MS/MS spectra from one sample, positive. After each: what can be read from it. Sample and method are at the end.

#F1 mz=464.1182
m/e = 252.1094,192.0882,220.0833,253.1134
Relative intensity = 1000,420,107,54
label = C10H14N5O3+,C8H10N5O+,C9H10N5O2+,-
Call: Tentative composition C15H23N5O10P+. Elutes at 1.1 min.

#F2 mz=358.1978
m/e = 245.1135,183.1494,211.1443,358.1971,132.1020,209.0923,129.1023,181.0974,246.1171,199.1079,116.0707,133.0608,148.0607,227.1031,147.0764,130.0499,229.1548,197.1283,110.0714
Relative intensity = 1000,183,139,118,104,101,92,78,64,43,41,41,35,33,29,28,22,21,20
label = C10H17N2O5+,C10H19N2O+,C11H19N2O2+,C16H28N3O6+ (precursor),C6H14NO2+,C10H13N2O3+,-,C9H13N2O2+,-,C9H15N2O3+,C5H10NO2+,C4H9N2O3+,-,-,-,-,-,-,-
Call: Tentatively Ile-Pro-Glu, CCC(C)C(N)C(=O)N1CCCC1C(=O)NC(CCC(=O)O)C(=O)O or a related isomer (C16H27N3O6, [M+H]+). Elutes at 1.1 min.
Structure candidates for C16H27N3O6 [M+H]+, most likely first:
  Ile-Pro-Glu, CCC(C)C(N)C(=O)N1CCCC1C(=O)NC(CCC(=O)O)C(=O)O 16%
  Leu-Pro-Glu, CC(C)CC(N)C(=O)N1CCCC1C(=O)NC(CCC(=O)O)C(=O)O 10%
  other 74%

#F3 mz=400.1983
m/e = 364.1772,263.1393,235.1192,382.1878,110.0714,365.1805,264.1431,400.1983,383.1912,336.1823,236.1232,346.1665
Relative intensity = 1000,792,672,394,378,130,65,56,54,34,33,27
label = C20H22N5O2+ (loss of 2 H2O),C14H19N2O3+,C11H15N4O2+,C20H24N5O3+ (loss of H2O),C5H8N3+,-,-,C20H26N5O4+ (precursor),-,-,-,-
Call: Tentatively NC(Cc1cnc[nH]1)C(=O)N1CCCC1C(=O)NC(Cc1ccccc1)C(=O)O or a related isomer (C20H25N5O4, [M+H]+). Elutes at 1.1 min.
Structure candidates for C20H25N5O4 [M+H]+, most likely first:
  NC(Cc1cnc[nH]1)C(=O)N1CCCC1C(=O)NC(Cc1ccccc1)C(=O)O 63%
  other 37%

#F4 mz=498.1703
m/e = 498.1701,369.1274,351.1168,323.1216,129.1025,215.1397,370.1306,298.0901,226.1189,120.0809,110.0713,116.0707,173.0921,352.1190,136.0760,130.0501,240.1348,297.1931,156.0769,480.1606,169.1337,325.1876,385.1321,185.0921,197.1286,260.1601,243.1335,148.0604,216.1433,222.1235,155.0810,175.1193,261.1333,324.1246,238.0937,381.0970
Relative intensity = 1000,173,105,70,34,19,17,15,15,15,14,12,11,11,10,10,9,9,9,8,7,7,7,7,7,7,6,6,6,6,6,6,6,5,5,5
label = C19H29N3NaO11+ (precursor),C14H22N2NaO8+,C14H20N2NaO7+,C13H20N2NaO6+,-,C10H19N2O3+,-,C11H17NNaO7+,C10H16N3O3+,-,C5H8N3+,C5H10NO2+,C7H13N2O3+,-,C8H10NO+,C5H8NO3+,C11H18N3O3+,-,C6H10N3O2+,C19H27N3NaO10+ (loss of H2O),C9H17N2O+,-,-,C8H13N2O3+,-,-,-,-,-,-,-,-,-,-,-,-
Call: Tentatively (anNAM)-Ae, CC(=O)NC1C2OCC(O2)C(O)C1OC(C)C(=O)NC(C)C(=O)NC(CCC(=O)O)C(=O)O or a related isomer (C19H29N3O11, [M+Na]+). Another ion of the same compound would help confirm this. Elutes at 1.2 min.

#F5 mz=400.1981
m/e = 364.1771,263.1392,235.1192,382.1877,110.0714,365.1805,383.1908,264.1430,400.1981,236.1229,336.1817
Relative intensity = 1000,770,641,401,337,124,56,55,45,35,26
label = C20H22N5O2+ (loss of 2 H2O),C14H19N2O3+,C11H15N4O2+,C20H24N5O3+ (loss of H2O),C5H8N3+,-,-,-,C20H26N5O4+ (precursor),-,-
Call: Tentatively NC(Cc1cnc[nH]1)C(=O)N1CCCC1C(=O)NC(Cc1ccccc1)C(=O)O or a related isomer (C20H25N5O4, [M+H]+). Elutes at 1.2 min.
Structure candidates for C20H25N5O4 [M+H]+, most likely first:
  NC(Cc1cnc[nH]1)C(=O)N1CCCC1C(=O)NC(Cc1ccccc1)C(=O)O 63%
  other 37%

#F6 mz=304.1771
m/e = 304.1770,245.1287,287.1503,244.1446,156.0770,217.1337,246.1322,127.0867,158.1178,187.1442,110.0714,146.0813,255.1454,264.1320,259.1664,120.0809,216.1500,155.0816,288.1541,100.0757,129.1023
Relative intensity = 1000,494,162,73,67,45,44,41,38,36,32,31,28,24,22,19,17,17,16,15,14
label = C15H22N5O2+ (precursor),C14H17N2O2+ (loss of CH5N3),C15H19N4O2+ (loss of NH3),C14H18N3O+ (loss of CH4N2O),C6H10N3O2+,C13H17N2O+ (loss of C2H5N3O),-,C6H11N2O+,C8H16NO2+,C9H19N2O2+,C5H8N3+,-,-,-,-,-,-,-,-,-,-
Call: Tentatively N=C(N)NCCCC1NC(=O)C(Cc2ccccc2)NC1=O or a related isomer (C15H21N5O2, [M+H]+). Likely class: Carboxylic acids and derivatives. Elutes at 1.2 min.
Structure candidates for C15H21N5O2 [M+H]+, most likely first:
  N=C(N)NCCCC1NC(=O)C(Cc2ccccc2)NC1=O 64%
  other 36%

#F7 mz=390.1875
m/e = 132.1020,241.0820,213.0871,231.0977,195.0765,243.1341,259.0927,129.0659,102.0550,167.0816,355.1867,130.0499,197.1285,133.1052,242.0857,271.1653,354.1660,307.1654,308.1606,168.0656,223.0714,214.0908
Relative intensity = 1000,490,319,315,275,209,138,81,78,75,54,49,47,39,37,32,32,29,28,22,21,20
label = C6H14NO2+,C10H13N2O5+,C9H13N2O4+,C9H15N2O5+,C9H11N2O3+,C11H19N2O4+,C10H15N2O6+,C5H9N2O2+,C4H8NO2+,C8H11N2O2+,-,C5H8NO3+,C10H17N2O2+,-,-,-,-,-,-,-,-,-
Call: Tentatively Glu-Ile-Glu, CCC(C)C(NC(=O)C(N)CCC(=O)O)C(=O)NC(CCC(=O)O)C(=O)O or a related isomer (C16H27N3O8, [M+H]+). Elutes at 1.2 min.

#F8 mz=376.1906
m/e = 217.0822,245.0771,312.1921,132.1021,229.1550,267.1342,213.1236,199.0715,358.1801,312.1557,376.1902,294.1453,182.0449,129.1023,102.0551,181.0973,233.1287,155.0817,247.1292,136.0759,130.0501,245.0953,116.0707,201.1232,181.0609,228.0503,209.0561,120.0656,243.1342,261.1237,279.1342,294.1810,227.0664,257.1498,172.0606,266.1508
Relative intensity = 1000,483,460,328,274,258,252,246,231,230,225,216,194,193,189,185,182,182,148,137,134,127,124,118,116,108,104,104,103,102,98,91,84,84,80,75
label = C8H13N2O5+,-,C15H26N3O4+ (loss of CH4OS),C6H14NO2+,C11H21N2O3+,C13H19N2O4+,C10H17N2O3+,C8H11N2O4+,C16H28N3O4S+ (loss of H2O),C14H22N3O5+ (loss of C2H8S),C16H30N3O5S+ (precursor),C14H20N3O4+ (loss of C2H10OS),C8H8NO4+,-,C4H8NO2+,C9H13N2O2+,C13H17N2O2+,C7H11N2O2+,C10H19N2O5+,C8H10NO+,C5H8NO3+,C10H17N2O3S+,C5H10NO2+,C9H17N2O3+,C8H9N2O3+,-,-,-,C11H19N2O4+,C14H17N2O3+,C14H19N2O4+ (loss of C2H11NOS),C15H24N3O3+ (loss of CH6O2S),C9H11N2O5+,C12H21N2O4+,C7H10NO4+,C13H20N3O3+
Call: C16H30N3O5S+; most likely C16H29N3O5S as [M+H]+. No structure assigned. This scan alone may not settle the call. Elutes at 1.3 min.

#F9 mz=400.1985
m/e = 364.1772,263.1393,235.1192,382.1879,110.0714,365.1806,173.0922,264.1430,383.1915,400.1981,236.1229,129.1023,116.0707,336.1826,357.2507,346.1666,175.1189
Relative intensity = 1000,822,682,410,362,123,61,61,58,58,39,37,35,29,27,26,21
label = C20H22N5O2+ (loss of 2 H2O),C14H19N2O3+,C11H15N4O2+,C20H24N5O3+ (loss of H2O),C5H8N3+,-,C7H13N2O3+,-,-,C20H26N5O4+ (precursor),-,-,-,-,-,-,-
Call: Tentatively NC(Cc1cnc[nH]1)C(=O)N1CCCC1C(=O)NC(Cc1ccccc1)C(=O)O or a related isomer (C20H25N5O4, [M+H]+). Likely class: Polypeptides. Elutes at 1.3 min.
Structure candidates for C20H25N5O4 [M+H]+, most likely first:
  NC(Cc1cnc[nH]1)C(=O)N1CCCC1C(=O)NC(Cc1ccccc1)C(=O)O 63%
  other 37%

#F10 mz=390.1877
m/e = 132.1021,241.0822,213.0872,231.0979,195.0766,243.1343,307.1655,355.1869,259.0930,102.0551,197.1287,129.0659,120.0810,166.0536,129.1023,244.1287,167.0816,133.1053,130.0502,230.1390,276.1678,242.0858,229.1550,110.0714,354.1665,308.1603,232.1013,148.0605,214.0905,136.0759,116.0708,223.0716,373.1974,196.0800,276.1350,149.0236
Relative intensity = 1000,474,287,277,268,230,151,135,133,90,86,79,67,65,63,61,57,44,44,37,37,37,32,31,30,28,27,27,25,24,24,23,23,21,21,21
label = C6H14NO2+,C10H13N2O5+,C9H13N2O4+,C9H15N2O5+,C9H11N2O3+,C11H19N2O4+,-,-,C10H15N2O6+,C4H8NO2+,C10H17N2O2+,C5H9N2O2+,-,-,-,C10H18N3O4+,C8H11N2O2+,-,C5H8NO3+,-,-,-,-,-,-,-,-,-,-,-,-,-,-,-,-,-
Call: Tentatively Glu-Ile-Glu, CCC(C)C(NC(=O)C(N)CCC(=O)O)C(=O)NC(CCC(=O)O)C(=O)O or a related isomer (C16H27N3O8, [M+H]+). Elutes at 1.3 min.

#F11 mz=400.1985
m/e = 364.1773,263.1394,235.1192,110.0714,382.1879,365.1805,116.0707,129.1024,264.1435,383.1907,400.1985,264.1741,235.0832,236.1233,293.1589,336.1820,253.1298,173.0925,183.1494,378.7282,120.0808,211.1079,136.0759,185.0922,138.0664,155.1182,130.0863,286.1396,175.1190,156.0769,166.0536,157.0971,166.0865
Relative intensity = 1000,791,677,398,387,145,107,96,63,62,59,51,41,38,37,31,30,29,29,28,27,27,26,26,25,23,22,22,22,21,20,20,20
label = C20H22N5O2+ (loss of 2 H2O),C14H19N2O3+,C11H15N4O2+,C5H8N3+,C20H24N5O3+ (loss of H2O),-,C5H10NO2+,-,-,-,C20H26N5O4+ (precursor),-,C10H11N4O3+,-,-,-,-,-,-,-,-,-,-,-,-,-,-,-,-,-,-,-,-
Call: Tentatively NC(Cc1cnc[nH]1)C(=O)N1CCCC1C(=O)NC(Cc1ccccc1)C(=O)O or a related isomer (C20H25N5O4, [M+H]+). Likely class: Polypeptides. Elutes at 1.4 min.
Structure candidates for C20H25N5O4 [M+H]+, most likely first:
  NC(Cc1cnc[nH]1)C(=O)N1CCCC1C(=O)NC(Cc1ccccc1)C(=O)O 62%
  other 38%

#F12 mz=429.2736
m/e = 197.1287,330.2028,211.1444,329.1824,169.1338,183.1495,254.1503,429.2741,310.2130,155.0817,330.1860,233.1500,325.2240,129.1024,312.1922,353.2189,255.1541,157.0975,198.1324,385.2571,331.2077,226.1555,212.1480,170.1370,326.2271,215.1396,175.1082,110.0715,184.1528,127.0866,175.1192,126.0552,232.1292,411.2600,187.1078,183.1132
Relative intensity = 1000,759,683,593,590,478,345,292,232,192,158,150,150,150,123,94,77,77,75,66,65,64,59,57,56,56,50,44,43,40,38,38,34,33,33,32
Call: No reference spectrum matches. No confident formula. By mass alone: 169.1338 C9H17N2O+, 157.0975 C7H13N2O2+, 155.0817 C7H11N2O2+. Elutes at 1.5 min.

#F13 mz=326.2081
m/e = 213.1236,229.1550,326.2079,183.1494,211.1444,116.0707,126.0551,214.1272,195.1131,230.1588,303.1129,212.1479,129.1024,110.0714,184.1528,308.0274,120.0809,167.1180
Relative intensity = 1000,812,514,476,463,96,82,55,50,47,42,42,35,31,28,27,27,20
label = C10H17N2O3+,C11H21N2O3+ (loss of C5H7NO),C16H28N3O4+ (precursor),C10H19N2O+,C11H19N2O2+,C5H10NO2+,C6H8NO2+,-,C10H15N2O2+,-,-,-,-,-,-,-,-,-
Call: Tentatively Pro-Pro-Ile, CCC(C)C(NC(=O)C1CCCN1C(=O)C1CCCN1)C(=O)O or a related isomer (C16H27N3O4, [M+H]+). Likely class: Polypeptides. Elutes at 1.5 min.
Structure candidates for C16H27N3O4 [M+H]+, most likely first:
  Pro-Ile-Pro, CCC(C)C(NC(=O)C1CCCN1)C(=O)N1CCCC1C(=O)O 20%
  Pro-Pro-Ile, CCC(C)C(NC(=O)C1CCCN1C(=O)C1CCCN1)C(=O)O 11%
  Pro-Leu-Pro, CC(C)CC(NC(=O)C1CCCN1)C(=O)N1CCCC1C(=O)O 8%
  Pro-Pro-Leu, CC(C)CC(NC(=O)C1CCCN1C(=O)C1CCCN1)C(=O)O 5%
  other 56%

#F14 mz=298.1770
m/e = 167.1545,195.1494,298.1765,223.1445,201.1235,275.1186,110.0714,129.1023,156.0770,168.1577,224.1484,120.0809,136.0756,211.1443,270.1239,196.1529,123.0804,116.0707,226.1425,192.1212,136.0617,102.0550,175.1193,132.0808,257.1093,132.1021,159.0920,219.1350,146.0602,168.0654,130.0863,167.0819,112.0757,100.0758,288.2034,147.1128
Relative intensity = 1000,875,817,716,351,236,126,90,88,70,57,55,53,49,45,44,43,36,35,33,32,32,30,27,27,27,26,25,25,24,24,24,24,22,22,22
label = C10H19N2+,C11H19N2O+,C14H24N3O4+ (precursor),C12H19N2O2+ (loss of C2H5NO2),C9H17N2O3+ (loss of C5H7NO),-,C5H8N3+,-,C6H10N3O2+,-,-,-,C8H10NO+,C11H19N2O2+ (loss of C3H5NO2),-,-,C8H11O+,-,-,-,-,-,-,-,-,-,-,-,-,-,-,-,-,-,-,-
Call: Tentative composition C14H24N3O4+. Elutes at 1.6 min.

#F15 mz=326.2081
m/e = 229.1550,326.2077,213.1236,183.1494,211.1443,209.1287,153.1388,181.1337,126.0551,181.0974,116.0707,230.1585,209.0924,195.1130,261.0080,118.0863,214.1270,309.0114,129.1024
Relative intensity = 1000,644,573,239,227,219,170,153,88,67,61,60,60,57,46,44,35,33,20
label = C11H21N2O3+ (loss of C5H7NO),C16H28N3O4+ (precursor),C10H17N2O3+,C10H19N2O+,C11H19N2O2+,C11H17N2O2+,C9H17N2+,C10H17N2O+,C6H8NO2+,C9H13N2O2+,C5H10NO2+,-,C10H13N2O3+,C10H15N2O2+,-,C5H12NO2+,-,-,-
Call: Tentatively Pro-Pro-Ile, CCC(C)C(NC(=O)C1CCCN1C(=O)C1CCCN1)C(=O)O or a related isomer (C16H27N3O4, [M+H]+). Likely class: Polypeptides. Elutes at 1.6 min.
Structure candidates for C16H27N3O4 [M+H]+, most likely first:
  Pro-Ile-Pro, CCC(C)C(NC(=O)C1CCCN1)C(=O)N1CCCC1C(=O)O 20%
  Pro-Pro-Ile, CCC(C)C(NC(=O)C1CCCN1C(=O)C1CCCN1)C(=O)O 11%
  Pro-Leu-Pro, CC(C)CC(NC(=O)C1CCCN1)C(=O)N1CCCC1C(=O)O 8%
  Pro-Pro-Leu, CC(C)CC(NC(=O)C1CCCN1C(=O)C1CCCN1)C(=O)O 5%
  other 56%

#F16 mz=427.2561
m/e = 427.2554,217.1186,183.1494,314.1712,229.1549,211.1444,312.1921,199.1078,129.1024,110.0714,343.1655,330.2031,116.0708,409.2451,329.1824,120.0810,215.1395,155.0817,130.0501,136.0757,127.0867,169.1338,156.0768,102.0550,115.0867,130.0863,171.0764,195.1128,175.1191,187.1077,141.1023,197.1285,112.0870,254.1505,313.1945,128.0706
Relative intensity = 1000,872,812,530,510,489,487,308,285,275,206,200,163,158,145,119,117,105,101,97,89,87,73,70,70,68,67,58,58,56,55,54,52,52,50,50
label = C20H35N4O6+ (precursor),C9H17N2O4+,C10H19N2O+,C14H24N3O5+,C11H21N2O3+,C11H19N2O2+,C15H26N3O4+,C9H15N2O3+,-,C5H8N3+,-,C15H28N3O5+ (loss of C5H7NO),C5H10NO2+,C20H33N4O5+ (loss of H2O),C14H25N4O5+ (loss of C6H10O),-,C10H19N2O3+,C7H11N2O2+,C5H8NO3+,C8H10NO+,C6H11N2O+,C9H17N2O+,C6H10N3O2+,C4H8NO2+,C5H11N2O+,C6H12NO2+,C7H11N2O3+,C10H15N2O2+,C6H15N4O2+,C8H15N2O3+,C7H13N2O+,C10H17N2O2+,C5H10N3+,C12H20N3O3+,-,C6H10NO2+
Call: Tentative composition C20H35N4O6+. Elutes at 1.6 min.
Structure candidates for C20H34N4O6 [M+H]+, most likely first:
  CC(C)CC(NC(=O)C(NC(=O)C1CCCN1)C(C)O)C(=O)N1CCCC1C(=O)O 7%
  CCC(C)C(NC(=O)C1CCCN1)C(=O)NC(C(=O)N1CCCC1C(=O)O)C(C)O (in silico) 3%
  other 90%

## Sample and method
Organism: Variovorax sp. OV700
Mass spectrometer: Q Exactive
Sample metadata: strain: Variovorax sp. OV700; method: C18 reverse phase, positive mode, Q Exactive; material: culture supernatant; medium: R2A; extract: methanol-water (1:1)
Dataset: Populus trees 153 microbial isolates
